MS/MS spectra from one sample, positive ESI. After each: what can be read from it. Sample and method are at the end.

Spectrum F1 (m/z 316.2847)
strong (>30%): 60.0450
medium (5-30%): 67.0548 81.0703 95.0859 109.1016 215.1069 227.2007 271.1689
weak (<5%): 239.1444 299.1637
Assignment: Small ions: 109.1016 C8H13+, 95.0859 C7H11+, 81.0703 C6H9+, 67.0548 C5H7+, 60.0450 C2H6NO+. tR 4.8 min.

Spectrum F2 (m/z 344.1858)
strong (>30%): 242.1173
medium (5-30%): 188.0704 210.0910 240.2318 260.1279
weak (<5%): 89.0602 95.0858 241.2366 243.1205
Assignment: No annotation. tR 4.8 min.

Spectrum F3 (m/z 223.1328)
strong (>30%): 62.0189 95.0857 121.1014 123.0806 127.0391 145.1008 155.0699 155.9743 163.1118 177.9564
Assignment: Small ions: 145.1008 C11H13+, 95.0857 C7H11+. tR 4.5 min.

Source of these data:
Source: Euphorbiaceae
MS platform: Q-Exactive Plus
Preparation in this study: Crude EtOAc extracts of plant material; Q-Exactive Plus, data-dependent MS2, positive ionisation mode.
Method: Q-Exactive Plus, ddMS2, positive mode
Setting: New Caledonia
Material: plant crude extract
Extract: ethyl acetate
Title: New Caledonian Euphorbiaceae part1
Tags: euphorbiaceae, new-caledonia
